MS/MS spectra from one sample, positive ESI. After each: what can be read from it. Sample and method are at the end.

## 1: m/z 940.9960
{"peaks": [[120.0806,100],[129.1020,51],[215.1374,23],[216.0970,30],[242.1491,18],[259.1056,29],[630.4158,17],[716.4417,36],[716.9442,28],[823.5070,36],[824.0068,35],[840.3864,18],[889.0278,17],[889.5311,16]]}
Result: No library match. No confident formula. Fragments with one fitting formula: 120.0806 C8H10N+. Commonly read as 120.0806 (phenylalanine immonium), though other structures fit. RT 6.6 min.

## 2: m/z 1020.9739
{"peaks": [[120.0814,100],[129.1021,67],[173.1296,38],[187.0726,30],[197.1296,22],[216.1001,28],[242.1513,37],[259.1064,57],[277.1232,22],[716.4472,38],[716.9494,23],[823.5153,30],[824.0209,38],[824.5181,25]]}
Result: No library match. No confident formula. Fragments with one fitting formula: 120.0814 C8H10N+. Commonly read as 120.0814 (phenylalanine immonium), though other structures fit. RT 6.7 min.

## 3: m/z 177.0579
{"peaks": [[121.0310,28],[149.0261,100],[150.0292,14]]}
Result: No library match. Candidate ion formulas, none certain: C7H13O3S+ (72% of fragment height). Assuming C7H13O3S+: fragments: 149.0261 C5H9O3S+, 121.0310 C4H9O2S+. Losses from the precursor: C2H4 to 149.0261. RT 6.7 min.

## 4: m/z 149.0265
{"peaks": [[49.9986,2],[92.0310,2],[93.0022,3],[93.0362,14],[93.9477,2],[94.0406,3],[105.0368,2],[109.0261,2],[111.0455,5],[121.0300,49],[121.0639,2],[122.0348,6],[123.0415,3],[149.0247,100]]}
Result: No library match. Candidate ion formulas, none certain: C5H9O3S+ (38% of fragment height). RT 6.7 min.

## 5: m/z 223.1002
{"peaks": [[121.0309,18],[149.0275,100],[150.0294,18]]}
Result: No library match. Candidate ion formulas, none certain: C9H19O4S+ (70% of fragment height). RT 6.7 min.

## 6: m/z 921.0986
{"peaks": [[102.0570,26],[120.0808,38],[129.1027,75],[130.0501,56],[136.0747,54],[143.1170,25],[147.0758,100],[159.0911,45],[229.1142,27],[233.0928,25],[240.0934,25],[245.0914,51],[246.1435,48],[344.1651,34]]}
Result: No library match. No confident formula. Fragments with one fitting formula: 120.0808 C8H10N+. Commonly read as 120.0808 (phenylalanine immonium), though other structures fit. RT 6.9 min.

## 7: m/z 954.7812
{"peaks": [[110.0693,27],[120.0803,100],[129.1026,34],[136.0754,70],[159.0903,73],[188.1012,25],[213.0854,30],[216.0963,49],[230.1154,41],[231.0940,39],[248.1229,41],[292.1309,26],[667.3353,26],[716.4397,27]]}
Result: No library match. No confident formula. Fragments with one fitting formula: 120.0803 C8H10N+. Commonly read as 120.0803 (phenylalanine immonium), though other structures fit. RT 6.9 min.

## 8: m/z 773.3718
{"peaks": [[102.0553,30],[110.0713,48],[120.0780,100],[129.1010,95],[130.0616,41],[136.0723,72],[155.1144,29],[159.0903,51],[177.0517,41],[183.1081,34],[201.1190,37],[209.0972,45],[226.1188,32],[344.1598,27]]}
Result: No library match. No confident formula. Fragments with one fitting formula: 102.0553 C4H8NO2+. RT 7.0 min.

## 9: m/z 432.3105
{"peaks": [[145.1018,33,"C11H13+"],[149.0228,57,"C8H5O3+"],[158.0823,42],[161.1296,32],[175.1476,65,"C13H19+"],[195.0139,33],[199.1451,33],[201.1619,69,"C15H21+"],[215.1802,45,"C16H23+"],[299.0594,49],[321.2550,87,"C24H33+ (C2H9NO4 lost)"],[339.2678,100,"C24H35O+ (C2H7NO3 lost)"],[414.2980,57,"C26H40NO3+ (H2O lost)"],[415.3061,42]]}
Result: [M+H-H2O]+ of C26H43NO5; probably Glycoursodeoxycholic acid, CC(CCC(=O)NCC(=O)O)C1CCC2C3C(O)CC4CC(O)CCC4(C)C3CCC12C or a near isomer. Likely class: Steroids and steroid derivatives. Confidence 0.84. RT 7.0 min.
Structure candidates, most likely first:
- 9% CC(CCC(=O)NCC(=O)O)C1CCC2C3CC=C4CC(O)CCC4(C)C3CCC12C as [M+H]+
- 7% Glycoursodeoxycholic acid, CC(CCC(=O)NCC(=O)O)C1CCC2C3C(O)CC4CC(O)CCC4(C)C3CCC12C as [M+H-H2O]+
- 4% Glycohyodeoxycholic acid, CC(CCC(=O)NCC(=O)O)C1CCC2C3CC(O)C4CC(O)CCC4(C)C3CCC12C as [M+H-H2O]+
- 80% other

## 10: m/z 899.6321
{"peaks": [[101.0706,11,"C4H9N2O+"],[110.0695,14],[120.0797,27,"C8H10N+"],[129.1012,20],[159.0920,16,"C10H11N2+"],[201.1199,12],[213.0881,14,"C9H13N2O4+"],[226.1521,12],[244.0877,12],[414.2986,100,"C26H40NO3+"],[415.3014,37],[432.3104,32,"C26H42NO4+"],[433.3086,14,"C30H41O2+"],[451.1633,16]]}
Result: Ion formula probably C52H87N2O10+. Confidence 0.78. RT 7.0 min.

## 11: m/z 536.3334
{"peaks": [[104.1060,31,"C5H14NO+"],[124.9997,9,"C2H6O4P+"],[149.0229,4,"C8H5O3+"],[166.0636,4],[177.0521,4],[184.0727,100,"C5H15NO4P+"],[185.0778,7],[258.1072,4,"C8H21NO6P+"],[335.2577,6,"C21H35O3+"],[500.3107,5,"C26H47NO6P+ (2 H2O lost)"],[518.3215,22,"C26H49NO7P+ (H2O lost)"],[519.3253,8]]}
Result: Ion C26H51NO8P+, likely [M+H]+ of C26H50NO8P; structure open. Likely class: Glycerophospholipids. Confidence 0.77. RT 7.1 min.

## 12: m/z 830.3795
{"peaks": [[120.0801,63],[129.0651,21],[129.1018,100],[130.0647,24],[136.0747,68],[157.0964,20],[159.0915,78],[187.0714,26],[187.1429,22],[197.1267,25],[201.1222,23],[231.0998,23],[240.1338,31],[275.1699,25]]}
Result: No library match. No confident formula. Fragments with one fitting formula: 130.0647 C9H8N+, 120.0801 C8H10N+. Commonly read as 130.0647 (indole methylene), 120.0801 (phenylalanine immonium), though other structures fit. RT 7.1 min.

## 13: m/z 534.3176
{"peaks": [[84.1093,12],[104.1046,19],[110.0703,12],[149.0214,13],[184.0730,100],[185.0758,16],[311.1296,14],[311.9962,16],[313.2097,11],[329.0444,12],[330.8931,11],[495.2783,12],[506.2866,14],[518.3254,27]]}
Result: Ion formula probably C26H49NO8P+. RT 7.2 min.

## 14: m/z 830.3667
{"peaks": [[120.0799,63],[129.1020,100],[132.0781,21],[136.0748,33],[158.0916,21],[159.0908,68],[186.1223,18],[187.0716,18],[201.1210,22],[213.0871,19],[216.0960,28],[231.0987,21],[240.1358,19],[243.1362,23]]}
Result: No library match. No confident formula. RT 7.2 min.

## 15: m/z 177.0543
{"peaks": [[89.9348,5],[93.0334,12,"C6H5O+ (C4H4O2 lost)"],[115.0055,5],[121.0278,48,"C7H5O2+ (C3H4O lost)"],[121.0498,5],[122.0335,6],[122.0641,5],[126.9703,6],[135.0647,5],[147.9676,5],[149.0233,100,"C8H5O3+ (C2H4 lost)"],[150.0280,16],[160.0452,5],[175.0258,4]]}
Result: [M+H-H2O]+ of C10H10O4; best candidate, uncertain: Monoethyl phthalate, CCOC(=O)c1ccccc1C(=O)O. Likely class: Benzene and substituted derivatives. This scan alone may not settle the call. Confidence 0.56. RT 7.3 min.
Structure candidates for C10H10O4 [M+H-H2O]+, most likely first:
- 56% Monoethyl phthalate, CCOC(=O)c1ccccc1C(=O)O
- 44% other

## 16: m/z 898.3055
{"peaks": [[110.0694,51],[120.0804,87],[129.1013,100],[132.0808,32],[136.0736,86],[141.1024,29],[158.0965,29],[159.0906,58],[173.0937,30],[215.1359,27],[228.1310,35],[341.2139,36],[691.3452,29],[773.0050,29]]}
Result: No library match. No confident formula. Fragments with one fitting formula: 158.0965 C11H12N+, 132.0808 C9H10N+, 120.0804 C8H10N+. Commonly read as 120.0804 (phenylalanine immonium), though other structures fit. RT 7.3 min.

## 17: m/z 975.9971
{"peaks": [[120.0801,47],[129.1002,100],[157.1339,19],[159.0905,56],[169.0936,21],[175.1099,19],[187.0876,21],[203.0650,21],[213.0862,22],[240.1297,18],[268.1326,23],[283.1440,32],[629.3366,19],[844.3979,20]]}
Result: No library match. No confident formula. Fragments with one fitting formula: 157.1339 C8H17N2O+, 120.0801 C8H10N+. Commonly read as 120.0801 (phenylalanine immonium), though other structures fit. RT 7.5 min.

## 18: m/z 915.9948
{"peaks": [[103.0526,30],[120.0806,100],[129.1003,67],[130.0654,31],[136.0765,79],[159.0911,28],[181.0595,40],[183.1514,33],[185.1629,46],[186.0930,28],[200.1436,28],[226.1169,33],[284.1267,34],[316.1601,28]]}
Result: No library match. No confident formula. Fragments with one fitting formula: 136.0765 C8H10NO+, 130.0654 C9H8N+, 120.0806 C8H10N+. Commonly read as 136.0765 (tyrosine immonium), 130.0654 (indole methylene), 120.0806 (phenylalanine immonium), though other structures fit. RT 7.5 min.

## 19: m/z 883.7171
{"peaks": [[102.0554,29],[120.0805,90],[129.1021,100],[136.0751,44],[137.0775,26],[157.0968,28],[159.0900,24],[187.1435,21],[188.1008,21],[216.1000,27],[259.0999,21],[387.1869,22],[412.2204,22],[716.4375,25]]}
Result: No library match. No confident formula. Fragments with one fitting formula: 120.0805 C8H10N+, 102.0554 C4H8NO2+. Commonly read as 120.0805 (phenylalanine immonium), though other structures fit. RT 7.6 min.

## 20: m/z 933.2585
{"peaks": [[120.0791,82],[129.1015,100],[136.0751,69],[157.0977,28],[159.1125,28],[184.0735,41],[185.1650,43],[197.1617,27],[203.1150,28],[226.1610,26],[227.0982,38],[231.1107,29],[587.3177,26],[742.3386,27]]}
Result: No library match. No confident formula. RT 7.7 min.

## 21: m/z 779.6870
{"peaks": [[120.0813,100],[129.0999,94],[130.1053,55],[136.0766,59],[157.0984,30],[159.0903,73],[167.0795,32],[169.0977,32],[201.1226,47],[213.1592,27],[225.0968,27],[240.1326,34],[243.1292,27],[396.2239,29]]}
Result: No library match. No confident formula. Fragments with one fitting formula: 120.0813 C8H10N+. Commonly read as 120.0813 (phenylalanine immonium), though other structures fit. RT 7.7 min.

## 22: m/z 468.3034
{"peaks": [[134.9746,10],[149.0224,25,"C8H5O3+"],[184.0727,100,"C5H15NO4P+"],[185.0716,11],[186.0795,11],[227.8753,13],[245.0782,92],[246.0811,21],[288.0076,10],[289.8906,13],[306.9227,11],[312.1088,12],[347.8204,13],[399.7626,11]]}
Result: Ion formula C22H47NO7P+; adduct and structure open. Likely class: Glycerophospholipids. This scan alone may not settle the call. Confidence 0.94. RT 7.8 min.

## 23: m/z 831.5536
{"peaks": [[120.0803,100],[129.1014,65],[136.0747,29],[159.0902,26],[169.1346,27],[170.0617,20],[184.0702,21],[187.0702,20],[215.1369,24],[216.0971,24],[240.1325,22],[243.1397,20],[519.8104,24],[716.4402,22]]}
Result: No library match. No confident formula. Fragments with one fitting formula: 120.0803 C8H10N+. Commonly read as 120.0803 (phenylalanine immonium), though other structures fit. RT 8.0 min.

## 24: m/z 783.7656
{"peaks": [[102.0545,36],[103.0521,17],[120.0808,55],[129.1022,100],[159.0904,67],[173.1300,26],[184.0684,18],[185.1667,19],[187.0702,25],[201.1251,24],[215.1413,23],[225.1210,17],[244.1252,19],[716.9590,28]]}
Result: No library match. No confident formula. Fragments with one fitting formula: 120.0808 C8H10N+, 102.0545 C4H8NO2+. Commonly read as 120.0808 (phenylalanine immonium), though other structures fit. RT 8.3 min.

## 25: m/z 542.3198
{"peaks": [[104.1068,30,"C5H14NO+"],[105.1108,5],[146.9806,20,"C2H5NaO4P+"],[184.0725,45],[319.1892,7],[337.2702,14],[338.2822,9],[439.2240,5],[483.2449,100,"C23H41NaO7P+ (C3H9N lost)"],[484.2492,32],[485.2523,6],[502.3342,4],[542.3205,15,"precursor"]]}
Result: Ion C26H50NNaO7P+, likely [M+Na]+ of C26H50NO7P; structure open. Likely class: Glycerophospholipids. Confidence 0.94. RT 8.5 min.

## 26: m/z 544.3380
{"peaks": [[104.1067,23,"C5H14NO+"],[124.9994,17,"C2H6O4P+"],[184.0733,100,"C5H15NO4P+"],[185.0760,10],[258.1135,4,"C15H16NO3+"],[483.2474,7],[526.3267,4,"C28H49NO6P+ (H2O lost)"],[544.3389,14,"precursor"]]}
Result: Likely the lipid LPC 20:4 (C28H50NO7P, [M+H]+). Confidence 0.87. RT 8.5 min.

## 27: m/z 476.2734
{"peaks": [[120.9654,17],[124.0175,9],[177.1299,12],[195.0010,47,"C3H9NaO6P+"],[306.2777,9],[308.9384,10],[313.2739,44,"C19H37O3+ (C2H7NNaO4P lost)"],[314.2705,17,"C18H36NO3+ (C3H8NaO4P lost)"],[337.2694,16,"C19H38NaO3+ (C2H6NO4P lost)"],[415.2184,35,"C19H37NaO6P+ (C2H7NO lost)"],[433.2305,100,"C19H39NaO7P+ (C2H5N lost)"],[434.2321,24],[435.2317,10],[476.2735,17,"precursor"]]}
Result: Likely the lipid LPE 16:0 (C21H44NO7P, [M+Na]+). Confidence 0.76. RT 8.6 min.

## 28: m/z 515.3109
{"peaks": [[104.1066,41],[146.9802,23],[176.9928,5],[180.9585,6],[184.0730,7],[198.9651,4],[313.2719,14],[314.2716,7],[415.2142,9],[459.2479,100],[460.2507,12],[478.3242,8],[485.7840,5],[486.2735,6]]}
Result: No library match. No confident formula. Losses from the precursor: C4H8 to 459.2479. Fragments with one fitting formula: 104.1066 C5H14NO+. Commonly read as 104.1066 (choline), though other structures fit. RT 8.7 min.

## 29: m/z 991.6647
{"peaks": [[104.1050,58],[120.0777,30],[129.1020,23],[173.1321,20,"C13H17+"],[184.0726,28,"C5H15NO4P+"],[216.1358,21,"C14H18NO+"],[240.1322,23],[244.0913,18],[368.1840,16],[479.3277,16],[496.3391,100],[497.3452,32],[498.3629,22],[622.0313,22]]}
Result: Ion formula C48H101N2O14P2+; adduct and structure open. This scan alone may not settle the call. Confidence 0.95. RT 8.7 min.

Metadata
Sample origin: Homo sapiens
Instrument: maXis
Method: aqueous extract, maXis
Material: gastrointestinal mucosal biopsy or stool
Study: Human dataset
Accession: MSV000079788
